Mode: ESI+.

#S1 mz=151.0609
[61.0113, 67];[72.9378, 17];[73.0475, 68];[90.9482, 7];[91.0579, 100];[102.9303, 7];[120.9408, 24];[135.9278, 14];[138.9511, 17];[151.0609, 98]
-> Best ion formula, uncertain: C6H15S2+. Confidence 0.59. tR 0.8 min.
Possible structures for C6H15S2 [M]+ (probability): CCC[S+](C)CCS (in silico) (17%); none of these (83%)
Assigned peaks: 61.0113 = C2H5S+ (loss of C4H10S); 91.0579 = C4H11S+ (loss of C2H4S); 151.0609 = precursor

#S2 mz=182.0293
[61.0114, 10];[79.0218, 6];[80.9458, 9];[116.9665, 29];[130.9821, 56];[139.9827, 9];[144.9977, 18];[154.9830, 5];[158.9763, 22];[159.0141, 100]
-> Likely inorganic or metal-containing ion. Confidence 0.80. tR 0.8 min.

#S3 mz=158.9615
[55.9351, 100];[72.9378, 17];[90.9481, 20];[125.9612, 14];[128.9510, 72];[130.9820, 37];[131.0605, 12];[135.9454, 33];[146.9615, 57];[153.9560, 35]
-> Likely inorganic or metal-containing ion. Confidence 0.80. tR 0.8 min.

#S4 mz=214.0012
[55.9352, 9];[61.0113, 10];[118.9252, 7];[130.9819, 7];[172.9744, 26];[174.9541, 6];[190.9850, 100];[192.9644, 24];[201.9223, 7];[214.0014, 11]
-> Likely inorganic or metal-containing ion. Confidence 0.80. tR 0.9 min.

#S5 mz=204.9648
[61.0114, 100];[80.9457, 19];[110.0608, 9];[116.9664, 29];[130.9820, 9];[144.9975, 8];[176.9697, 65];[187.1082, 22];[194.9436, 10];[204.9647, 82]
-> Likely inorganic or metal-containing ion. This scan alone may not settle the call. Confidence 0.78. tR 1.0 min.

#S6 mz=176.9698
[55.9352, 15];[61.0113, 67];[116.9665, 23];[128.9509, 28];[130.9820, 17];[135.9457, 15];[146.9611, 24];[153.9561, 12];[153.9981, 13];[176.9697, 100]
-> Likely inorganic or metal-containing ion. Confidence 0.80. tR 1.0 min.

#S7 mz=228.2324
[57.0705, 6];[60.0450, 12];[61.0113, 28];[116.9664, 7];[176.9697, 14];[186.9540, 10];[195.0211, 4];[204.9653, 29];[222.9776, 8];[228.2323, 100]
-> Best ion formula, uncertain: C14H30NO+. tR 1.0 min.

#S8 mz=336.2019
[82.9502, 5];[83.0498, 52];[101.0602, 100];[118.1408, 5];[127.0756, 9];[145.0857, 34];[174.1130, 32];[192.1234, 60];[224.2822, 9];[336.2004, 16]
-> Best ion formula, uncertain: C15H30NO7+. Confidence 0.80. tR 1.0 min.
Assigned peaks: 83.0498 = C5H7O+; 101.0602 = C5H9O2+; 127.0756 = C7H11O2+; 145.0857 = C7H13O3+ (loss of C8H17NO4); 174.1130 = C8H16NO3+ (loss of C7H14O4); 192.1234 = C8H18NO4+ (loss of C7H12O3); 336.2004 = precursor

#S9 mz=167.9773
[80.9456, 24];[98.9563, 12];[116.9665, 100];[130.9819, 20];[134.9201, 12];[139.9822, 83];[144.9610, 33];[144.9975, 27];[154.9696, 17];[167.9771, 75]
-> Likely inorganic or metal-containing ion. Confidence 0.80. tR 1.0 min.

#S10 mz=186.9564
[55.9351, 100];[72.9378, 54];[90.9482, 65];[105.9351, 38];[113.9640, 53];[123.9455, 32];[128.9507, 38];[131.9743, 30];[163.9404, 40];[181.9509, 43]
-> Likely inorganic or metal-containing ion. Confidence 0.80. tR 1.1 min.

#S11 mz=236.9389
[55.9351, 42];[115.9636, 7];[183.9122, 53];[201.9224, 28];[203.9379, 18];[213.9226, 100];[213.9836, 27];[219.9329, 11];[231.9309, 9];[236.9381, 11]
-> Likely inorganic or metal-containing ion. Confidence 0.80. tR 1.3 min.

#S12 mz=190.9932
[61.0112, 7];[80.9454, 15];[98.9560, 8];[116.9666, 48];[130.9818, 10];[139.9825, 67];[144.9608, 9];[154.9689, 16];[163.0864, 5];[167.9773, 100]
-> Likely inorganic or metal-containing ion. Confidence 0.80. tR 1.3 min.

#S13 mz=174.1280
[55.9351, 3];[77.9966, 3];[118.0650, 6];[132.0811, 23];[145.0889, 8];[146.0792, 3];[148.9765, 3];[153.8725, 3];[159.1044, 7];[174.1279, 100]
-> [M+H]+ of C12H15N, probably 2,2,4-Trimethyl-1,2-dihydroquinoline, CC1=CC(C)(C)Nc2ccccc21. Confidence 0.87. tR 1.3 min.
Possible structures for C12H15N [M+H]+ (probability): 2,2,4-Trimethyl-1,2-dihydroquinoline, CC1=CC(C)(C)Nc2ccccc21 (87%); none of these (13%)
Assigned peaks: 118.0650 = C8H8N+ (loss of C4H8); 132.0811 = C9H10N+ (loss of C3H6); 145.0889 = C10H11N+•; 159.1044 = C11H13N+•; 174.1279 = precursor

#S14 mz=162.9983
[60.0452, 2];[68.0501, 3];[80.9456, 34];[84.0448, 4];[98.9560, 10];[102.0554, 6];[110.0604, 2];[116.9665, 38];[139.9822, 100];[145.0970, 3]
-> Likely inorganic or metal-containing ion. Confidence 0.80. tR 1.3 min.

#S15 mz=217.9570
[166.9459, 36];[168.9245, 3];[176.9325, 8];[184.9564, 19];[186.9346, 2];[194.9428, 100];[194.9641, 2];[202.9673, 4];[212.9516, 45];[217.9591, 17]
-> Likely inorganic or metal-containing ion. Confidence 0.80. tR 1.4 min.

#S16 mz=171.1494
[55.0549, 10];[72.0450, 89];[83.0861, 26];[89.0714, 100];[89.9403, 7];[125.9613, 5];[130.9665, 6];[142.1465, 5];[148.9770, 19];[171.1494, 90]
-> Ion C9H19N2O+, likely [M+H]+ of C9H18N2O; structure open. Confidence 0.89. tR 1.4 min.
Possible structures for C9H18N2O [M+H]+ (probability): 3-Cyclohexyl-1,1-dimethylurea, CN(C)C(=O)NC1CCCCC1 (14%); none of these (86%)
Assigned peaks: 55.0549 = C4H7+ (loss of C5H12N2O); 72.0450 = C3H6NO+ (loss of C6H13N); 83.0861 = C6H11+ (loss of C3H8N2O); 89.0714 = C3H9N2O+ (loss of C6H10); 171.1494 = precursor

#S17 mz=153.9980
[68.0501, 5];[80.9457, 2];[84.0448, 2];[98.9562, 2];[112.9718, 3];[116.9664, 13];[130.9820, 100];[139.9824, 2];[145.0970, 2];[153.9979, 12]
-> Likely inorganic or metal-containing ion. Confidence 0.80. tR 1.4 min.

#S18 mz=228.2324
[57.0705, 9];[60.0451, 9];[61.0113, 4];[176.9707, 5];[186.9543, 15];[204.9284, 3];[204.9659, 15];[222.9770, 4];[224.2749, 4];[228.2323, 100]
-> Best ion formula, uncertain: C14H30NO+. tR 1.5 min.

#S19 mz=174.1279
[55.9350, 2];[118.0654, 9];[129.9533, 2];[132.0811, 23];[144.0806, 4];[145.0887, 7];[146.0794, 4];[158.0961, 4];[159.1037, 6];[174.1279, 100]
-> [M+H]+ of C12H15N, probably 2,2,4-Trimethyl-1,2-dihydroquinoline, CC1=CC(C)(C)Nc2ccccc21. Confidence 0.89. tR 1.6 min.
Possible structures for C12H15N [M+H]+ (probability): 2,2,4-Trimethyl-1,2-dihydroquinoline, CC1=CC(C)(C)Nc2ccccc21 (89%); none of these (11%)
Assigned peaks: 118.0654 = C8H8N+ (loss of C4H8); 132.0811 = C9H10N+ (loss of C3H6); 144.0806 = C10H10N+ (loss of C2H6); 145.0887 = C10H11N+•; 158.0961 = C11H12N+ (loss of CH4); 159.1037 = C11H13N+•; 174.1279 = precursor

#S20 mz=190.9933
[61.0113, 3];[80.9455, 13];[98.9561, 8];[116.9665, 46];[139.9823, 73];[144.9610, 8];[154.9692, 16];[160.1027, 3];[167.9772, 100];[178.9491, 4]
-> Likely inorganic or metal-containing ion. Confidence 0.80. tR 1.7 min.

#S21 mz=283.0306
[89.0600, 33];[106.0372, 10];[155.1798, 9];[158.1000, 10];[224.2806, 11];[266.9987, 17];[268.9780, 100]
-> Likely inorganic or metal-containing ion. This scan alone may not settle the call. Confidence 0.78. tR 1.7 min.

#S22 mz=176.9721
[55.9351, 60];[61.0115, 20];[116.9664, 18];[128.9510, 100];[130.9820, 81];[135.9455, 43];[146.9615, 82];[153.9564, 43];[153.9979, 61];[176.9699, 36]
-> Likely inorganic or metal-containing ion. Confidence 0.80. tR 1.7 min.

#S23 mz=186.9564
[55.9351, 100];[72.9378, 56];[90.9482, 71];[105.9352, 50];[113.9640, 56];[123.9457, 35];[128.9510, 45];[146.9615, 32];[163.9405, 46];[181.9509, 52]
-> Likely inorganic or metal-containing ion. Confidence 0.80. tR 1.8 min.

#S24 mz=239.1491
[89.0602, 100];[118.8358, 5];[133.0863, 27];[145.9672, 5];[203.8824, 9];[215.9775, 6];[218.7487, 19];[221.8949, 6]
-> [M+H]+ of C10H22O6; best candidate, uncertain: pentaethylene glycol, OCCOCCOCCOCCOCCO. Confidence 0.51. tR 1.8 min.
Possible structures for C10H22O6 [M+H]+ (probability): pentaethylene glycol, OCCOCCOCCOCCOCCO (51%); none of these (49%)
Assigned peaks: 89.0602 = C4H9O2+ (loss of C6H14O4); 133.0863 = C6H13O3+ (loss of C4H10O3)

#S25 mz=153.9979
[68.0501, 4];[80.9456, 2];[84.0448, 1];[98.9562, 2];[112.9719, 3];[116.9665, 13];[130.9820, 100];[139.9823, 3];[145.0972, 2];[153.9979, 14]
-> Likely inorganic or metal-containing ion. Confidence 0.80. tR 1.8 min.

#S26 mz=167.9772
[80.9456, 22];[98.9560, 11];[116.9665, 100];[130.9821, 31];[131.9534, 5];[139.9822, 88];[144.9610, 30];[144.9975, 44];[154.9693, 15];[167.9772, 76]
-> Likely inorganic or metal-containing ion. Confidence 0.80. tR 1.8 min.

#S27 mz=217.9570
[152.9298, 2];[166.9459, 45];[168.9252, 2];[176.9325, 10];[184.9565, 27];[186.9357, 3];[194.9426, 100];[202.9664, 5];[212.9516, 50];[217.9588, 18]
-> Likely inorganic or metal-containing ion. Confidence 0.80. tR 1.8 min.

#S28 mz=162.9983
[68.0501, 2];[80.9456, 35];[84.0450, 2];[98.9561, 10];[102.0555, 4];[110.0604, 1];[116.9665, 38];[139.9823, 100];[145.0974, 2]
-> Likely inorganic or metal-containing ion. Confidence 0.80. tR 1.9 min.

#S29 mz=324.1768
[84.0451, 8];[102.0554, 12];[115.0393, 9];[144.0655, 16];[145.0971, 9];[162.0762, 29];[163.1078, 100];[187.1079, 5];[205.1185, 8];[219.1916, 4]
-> Ion C12H26N3O7+, likely [M+H]+ of C12H25N3O7; structure open. Confidence 0.99. tR 1.9 min.
Possible structures for C12H25N3O7 [M+H]+ (probability): 4-O-(6-Amino-6-deoxy-glucopyranosyl)-2-deoxy-streptamine, NCC1OC(OC2C(N)CC(N)C(O)C2O)C(O)C(O)C1O (27%); Paromamine, NC1CC(N)C(OC2OC(CO)C(O)C(O)C2N)C(O)C1O (21%); Tobramycin, fragment AB or degraded, NC1CC(N)C(OC2OC(CO)C(O)C(N)C2O)C(O)C1O (10%); none of these (42%)
Assigned peaks: 84.0451 = C4H6NO+; 102.0554 = C4H8NO2+; 115.0393 = C5H7O3+; 144.0655 = C6H10NO3+ (loss of C6H16N2O4); 145.0971 = C6H13N2O2+ (loss of C6H13NO5); 162.0762 = C6H12NO4+ (loss of C6H14N2O3); 163.1078 = C6H15N2O3+ (loss of C6H11NO4); 187.1079 = C8H15N2O3+ (loss of C4H11NO4); 205.1185 = C8H17N2O4+ (loss of C4H9NO3)

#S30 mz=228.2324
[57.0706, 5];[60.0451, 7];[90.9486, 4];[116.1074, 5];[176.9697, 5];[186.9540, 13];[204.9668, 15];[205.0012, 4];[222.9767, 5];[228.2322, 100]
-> Best ion formula, uncertain: C14H30NO+. tR 1.9 min.

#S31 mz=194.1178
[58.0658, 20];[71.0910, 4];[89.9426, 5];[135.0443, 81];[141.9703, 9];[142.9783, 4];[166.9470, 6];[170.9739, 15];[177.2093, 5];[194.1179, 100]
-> Ion C11H16NO2+, likely [M+H]+ of C11H15NO2; structure open. This scan alone may not settle the call. Confidence 0.81. tR 1.9 min.
Possible structures for C11H15NO2 [M+H]+ (probability): Butyl 4-aminobenzoate, CCCCOC(=O)c1ccc(N)cc1 (10%); none of these (90%)
Assigned peaks: 58.0658 = C3H8N+ (loss of C8H8O2); 135.0443 = C8H7O2+ (loss of C3H9N); 194.1179 = precursor

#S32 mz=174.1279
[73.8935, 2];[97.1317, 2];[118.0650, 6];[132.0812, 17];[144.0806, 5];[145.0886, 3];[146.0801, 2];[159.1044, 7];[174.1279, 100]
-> [M+H]+ of C12H15N, probably 2,2,4-Trimethyl-1,2-dihydroquinoline, CC1=CC(C)(C)Nc2ccccc21. Confidence 0.81. tR 2.0 min.
Possible structures for C12H15N [M+H]+ (probability): 2,2,4-Trimethyl-1,2-dihydroquinoline, CC1=CC(C)(C)Nc2ccccc21 (81%); none of these (19%)
Assigned peaks: 118.0650 = C8H8N+ (loss of C4H8); 132.0812 = C9H10N+ (loss of C3H6); 144.0806 = C10H10N+ (loss of C2H6); 145.0886 = C10H11N+•; 159.1044 = C11H13N+•; 174.1279 = precursor

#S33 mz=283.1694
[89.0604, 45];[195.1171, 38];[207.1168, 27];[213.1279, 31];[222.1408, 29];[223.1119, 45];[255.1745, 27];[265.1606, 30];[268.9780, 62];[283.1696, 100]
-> Ion formula C19H23O2+; adduct and structure open. Confidence 0.99. tR 2.1 min.
Assigned peaks: 195.1171 = C15H15+ (loss of C4H8O2); 207.1168 = C16H15+ (loss of C3H8O2); 213.1279 = C15H17O+ (loss of C4H6O); 222.1408 = C17H18+•; 223.1119 = C16H15O+ (loss of C3H8O); 255.1745 = C18H23O+ (loss of CO); 283.1696 = precursor

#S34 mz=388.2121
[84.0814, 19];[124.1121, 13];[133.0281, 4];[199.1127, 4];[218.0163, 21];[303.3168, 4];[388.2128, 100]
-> Ion C22H30NO5+, likely [M+H]+ of C22H29NO5; structure open. This scan alone may not settle the call. Confidence 0.73. tR 2.1 min.
Assigned peaks: 84.0814 = C5H10N+; 124.1121 = C8H14N+; 133.0281 = C8H5O2+; 199.1127 = C14H15O+ (loss of C8H15NO4); 388.2128 = precursor

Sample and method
Instrument: Q Exactive HF
Preparation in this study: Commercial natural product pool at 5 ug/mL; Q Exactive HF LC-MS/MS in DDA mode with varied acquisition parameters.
Method: DDA, apex trigger on
Material: commercial natural products pool
Dose: 5 ug/mL
Dataset: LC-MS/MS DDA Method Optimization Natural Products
